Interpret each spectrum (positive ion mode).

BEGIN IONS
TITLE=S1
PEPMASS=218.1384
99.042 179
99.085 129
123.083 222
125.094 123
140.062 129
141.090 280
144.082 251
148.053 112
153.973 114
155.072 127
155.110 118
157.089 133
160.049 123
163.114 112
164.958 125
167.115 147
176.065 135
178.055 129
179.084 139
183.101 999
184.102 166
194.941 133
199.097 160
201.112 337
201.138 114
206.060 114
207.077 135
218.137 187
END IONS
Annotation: Ion formula probably C10H20NO4+. Much of the strong signal is not assigned to this ion. Retention 2.0 min.

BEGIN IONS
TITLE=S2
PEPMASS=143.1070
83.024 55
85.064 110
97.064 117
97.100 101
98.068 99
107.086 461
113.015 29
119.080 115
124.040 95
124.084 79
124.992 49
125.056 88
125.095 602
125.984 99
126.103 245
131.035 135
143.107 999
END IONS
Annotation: Likely formula C8H14O2 ([M+H]+, ion C8H15O2+). Retention 2.1 min.
Fragment ions: 143.107 = C8H15O2+ precursor; 125.095 = C8H13O+ (loss of H2O); 107.086 = C8H11+ (loss of 2 H2O); 97.100 = C7H13+ (loss of CH2O2); 97.064 = C6H9O+ (loss of C2H6O); 85.064 = C5H9O+ (loss of C3H6O)
Possible structures for C8H14O2 [M+H]+ (probability): gamma-Octanolactone, CCCCC1CCC(=O)O1: 0.24; 3,4-diethyloxolan-2-one, CCC1COC(=O)C1CC: 0.09; 4-butyloxolan-2-one, CCCCC1COC(=O)C1: 0.05; other: 0.62

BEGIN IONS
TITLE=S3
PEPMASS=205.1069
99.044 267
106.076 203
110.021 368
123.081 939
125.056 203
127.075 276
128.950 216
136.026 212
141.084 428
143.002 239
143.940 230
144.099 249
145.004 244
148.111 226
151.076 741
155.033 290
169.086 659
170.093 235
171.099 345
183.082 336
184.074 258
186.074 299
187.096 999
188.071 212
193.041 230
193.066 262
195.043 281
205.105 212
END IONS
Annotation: Ion formula probably C9H17O5+. Retention 2.1 min.

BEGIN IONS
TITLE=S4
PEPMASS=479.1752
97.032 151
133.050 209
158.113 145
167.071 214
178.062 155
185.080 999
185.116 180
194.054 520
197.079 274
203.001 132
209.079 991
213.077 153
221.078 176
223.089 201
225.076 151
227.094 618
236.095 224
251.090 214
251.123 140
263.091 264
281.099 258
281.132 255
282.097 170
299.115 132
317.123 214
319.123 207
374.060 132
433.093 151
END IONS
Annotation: [M+H]+ of C20H30O13; a weak lead is COc1cc(OC2OC(COC3OCC(O)C(O)C3O)C(O)C(O)C2O)cc(OC)c1OC or something close to it. Retention 2.1 min.

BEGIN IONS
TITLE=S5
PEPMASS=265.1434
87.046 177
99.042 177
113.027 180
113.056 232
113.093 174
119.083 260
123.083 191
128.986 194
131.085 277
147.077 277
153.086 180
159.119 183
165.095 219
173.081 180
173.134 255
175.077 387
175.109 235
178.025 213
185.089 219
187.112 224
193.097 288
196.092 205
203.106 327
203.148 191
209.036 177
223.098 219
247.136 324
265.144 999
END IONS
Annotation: Composition C15H21O4+; not identified further. Much of the strong signal is not assigned to this ion. Retention 2.2 min.

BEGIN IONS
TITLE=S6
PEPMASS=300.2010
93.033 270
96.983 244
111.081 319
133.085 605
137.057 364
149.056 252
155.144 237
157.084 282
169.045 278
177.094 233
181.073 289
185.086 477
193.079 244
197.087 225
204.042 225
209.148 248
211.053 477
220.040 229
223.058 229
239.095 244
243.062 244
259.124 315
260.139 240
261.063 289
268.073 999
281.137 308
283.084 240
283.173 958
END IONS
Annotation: Ion formula probably C12H30NO7+. A better scan would help confirm this. Much of the strong signal is not assigned to this ion. Retention 2.2 min.

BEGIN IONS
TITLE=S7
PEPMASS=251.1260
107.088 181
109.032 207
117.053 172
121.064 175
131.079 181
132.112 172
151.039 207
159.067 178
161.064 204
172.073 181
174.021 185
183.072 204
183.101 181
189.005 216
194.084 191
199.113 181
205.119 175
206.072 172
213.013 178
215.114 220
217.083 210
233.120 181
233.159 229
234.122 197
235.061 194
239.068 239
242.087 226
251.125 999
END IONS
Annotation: Ion formula probably C12H20NaO4+. This ion alone may not settle the call. Much of the strong signal is not assigned to this ion. Retention 2.2 min.

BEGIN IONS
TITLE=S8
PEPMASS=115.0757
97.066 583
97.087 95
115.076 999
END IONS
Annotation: Likely formula C6H10O2 ([M+H]+, ion C6H11O2+). Retention 2.2 min.
Fragment ions: 115.076 = C6H11O2+ precursor; 97.066 = C6H9O+ (loss of H2O)

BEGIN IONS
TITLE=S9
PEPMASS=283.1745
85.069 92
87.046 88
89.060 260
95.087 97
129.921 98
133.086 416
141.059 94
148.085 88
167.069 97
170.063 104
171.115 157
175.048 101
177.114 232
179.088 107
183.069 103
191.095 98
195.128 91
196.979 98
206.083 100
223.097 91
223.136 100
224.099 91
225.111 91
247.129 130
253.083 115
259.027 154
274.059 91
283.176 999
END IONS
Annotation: Composition C12H27O7+; not identified further. A better scan would help confirm this. Retention 2.2 min.

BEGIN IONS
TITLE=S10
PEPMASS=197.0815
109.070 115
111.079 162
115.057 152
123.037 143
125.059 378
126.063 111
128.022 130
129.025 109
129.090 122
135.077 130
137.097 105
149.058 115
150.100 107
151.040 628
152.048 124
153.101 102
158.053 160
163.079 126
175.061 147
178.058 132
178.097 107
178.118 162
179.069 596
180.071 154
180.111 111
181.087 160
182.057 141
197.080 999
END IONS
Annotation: Composition C10H13O4+; not identified further. Retention 2.2 min.

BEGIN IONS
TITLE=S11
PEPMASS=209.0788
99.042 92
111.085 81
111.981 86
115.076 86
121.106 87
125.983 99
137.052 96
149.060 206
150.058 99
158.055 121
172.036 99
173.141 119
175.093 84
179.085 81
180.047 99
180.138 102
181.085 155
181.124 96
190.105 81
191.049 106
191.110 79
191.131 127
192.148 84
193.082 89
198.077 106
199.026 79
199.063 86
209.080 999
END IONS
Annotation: Ion formula probably C9H14NaO4+. This ion alone may not settle the call. Retention 2.3 min.

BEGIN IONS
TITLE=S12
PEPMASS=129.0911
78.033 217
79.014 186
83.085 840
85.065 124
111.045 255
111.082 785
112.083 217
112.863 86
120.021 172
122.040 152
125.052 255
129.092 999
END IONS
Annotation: Likely formula C7H12O2 ([M+H]+, ion C7H13O2+). A better scan would help confirm this. Retention 2.3 min.
Fragment ions: 129.092 = C7H13O2+ precursor; 111.082 = C7H11O+ (loss of H2O); 85.065 = C5H9O+ (loss of C2H4O); 83.085 = C6H11+ (loss of CH2O2)
Possible structures for C7H12O2 [M+H]+ (probability): 5-propyloxolan-2-one, CCCC1CCC(=O)O1: 0.14; 3-Methyl-2-hexenoic acid, CCCC(C)=CC(=O)O: 0.03; CC1CCC(=O)OC1C: 0.03; other: 0.80

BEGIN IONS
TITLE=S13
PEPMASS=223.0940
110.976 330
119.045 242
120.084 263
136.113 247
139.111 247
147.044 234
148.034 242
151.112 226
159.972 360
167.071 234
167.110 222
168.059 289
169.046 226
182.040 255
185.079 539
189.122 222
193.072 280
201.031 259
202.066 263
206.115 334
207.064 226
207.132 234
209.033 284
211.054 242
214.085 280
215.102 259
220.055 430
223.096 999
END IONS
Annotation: Ion formula probably C10H16NaO4+. This ion alone may not settle the call. Much of the strong signal is not assigned to this ion. Retention 2.3 min.

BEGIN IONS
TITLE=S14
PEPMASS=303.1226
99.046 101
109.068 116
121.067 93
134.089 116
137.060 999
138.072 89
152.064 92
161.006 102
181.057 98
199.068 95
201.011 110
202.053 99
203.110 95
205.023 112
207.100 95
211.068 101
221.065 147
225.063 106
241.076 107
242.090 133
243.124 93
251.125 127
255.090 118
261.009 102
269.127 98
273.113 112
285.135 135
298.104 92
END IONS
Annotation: Ion formula probably C17H19O5+. A better scan would help confirm this. Much of the strong signal is not assigned to this ion. Retention 2.3 min.

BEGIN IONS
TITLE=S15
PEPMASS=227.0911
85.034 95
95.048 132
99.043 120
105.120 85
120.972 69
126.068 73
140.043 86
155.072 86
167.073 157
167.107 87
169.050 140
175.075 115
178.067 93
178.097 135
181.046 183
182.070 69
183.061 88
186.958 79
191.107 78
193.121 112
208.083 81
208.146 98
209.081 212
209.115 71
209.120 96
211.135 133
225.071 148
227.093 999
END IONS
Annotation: Ion formula probably C11H15O5+. Retention 2.3 min.

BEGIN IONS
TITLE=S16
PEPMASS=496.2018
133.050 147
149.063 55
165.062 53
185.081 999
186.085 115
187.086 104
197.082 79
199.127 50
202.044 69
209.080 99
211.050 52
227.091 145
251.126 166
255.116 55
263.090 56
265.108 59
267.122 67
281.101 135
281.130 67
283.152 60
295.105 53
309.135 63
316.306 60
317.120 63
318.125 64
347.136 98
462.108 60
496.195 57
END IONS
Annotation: Likely formula C20H30O13 ([M+NH4]+, ion C20H34NO13+). Retention 2.3 min.
Fragment ions: 317.120 = C14H21O8+ (loss of C6H13NO5); 295.105 = C11H19O9+; 283.152 = C15H23O5+; 267.122 = C14H19O5+; 265.108 = C14H17O5+; 263.090 = C14H15O5+; 251.126 = C14H19O4+; 227.091 = C11H15O5+; 209.080 = C11H13O4+; 197.082 = C10H13O4+; 185.081 = C9H13O4+; 133.050 = C5H9O4+

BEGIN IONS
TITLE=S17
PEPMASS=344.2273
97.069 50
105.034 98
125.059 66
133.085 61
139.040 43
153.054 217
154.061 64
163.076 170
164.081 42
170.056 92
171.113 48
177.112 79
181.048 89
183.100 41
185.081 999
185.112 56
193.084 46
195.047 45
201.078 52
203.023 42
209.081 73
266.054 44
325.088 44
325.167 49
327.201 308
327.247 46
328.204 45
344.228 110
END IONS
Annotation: [M+NH4]+ of C14H30O8, probably heptaethylene glycol, OCCOCCOCCOCCOCCOCCOCCO. A better scan would help confirm this. Retention 2.3 min.
Fragment ions: 344.228 = C14H34NO8+ precursor; 327.201 = C14H31O8+ (loss of NH3); 185.081 = C9H13O4+ (loss of C5H21NO4); 183.100 = C10H15O3+ (loss of C4H19NO5); 177.112 = C8H17O4+ (loss of C6H17NO4); 163.076 = C10H11O2+ (loss of C4H23NO6); 153.054 = C8H9O3+ (loss of C6H25NO5); 139.040 = C7H7O3+; 133.085 = C6H13O3+; 125.059 = C7H9O2+; 105.034 = C7H5O+
Possible structures for C14H30O8 [M+NH4]+ (probability): heptaethylene glycol, OCCOCCOCCOCCOCCOCCOCCO: 0.73; other: 0.27

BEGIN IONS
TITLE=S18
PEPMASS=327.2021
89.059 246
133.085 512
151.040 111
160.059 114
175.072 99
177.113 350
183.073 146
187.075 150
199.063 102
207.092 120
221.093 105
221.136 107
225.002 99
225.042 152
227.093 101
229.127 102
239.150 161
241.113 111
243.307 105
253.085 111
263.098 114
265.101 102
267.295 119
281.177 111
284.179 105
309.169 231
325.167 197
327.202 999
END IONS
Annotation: [M+H]+ of C14H30O8; best candidate, uncertain: heptaethylene glycol, OCCOCCOCCOCCOCCOCCOCCO. Retention 2.4 min.

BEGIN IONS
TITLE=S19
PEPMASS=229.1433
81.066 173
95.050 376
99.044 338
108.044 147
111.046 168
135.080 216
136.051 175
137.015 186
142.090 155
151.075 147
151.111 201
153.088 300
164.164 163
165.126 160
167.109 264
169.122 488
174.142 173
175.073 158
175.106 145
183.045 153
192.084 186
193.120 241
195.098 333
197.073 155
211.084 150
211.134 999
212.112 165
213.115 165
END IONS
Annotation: Ion formula probably C12H21O4+. Much of the strong signal is not assigned to this ion. Retention 2.4 min.

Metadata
Source: Homo sapiens
Mass spectrometer: maXis (Bruker Daltonics maXis series)
Preparation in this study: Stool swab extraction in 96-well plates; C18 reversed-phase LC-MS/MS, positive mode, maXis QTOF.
Sample metadata: material: human stool
Study: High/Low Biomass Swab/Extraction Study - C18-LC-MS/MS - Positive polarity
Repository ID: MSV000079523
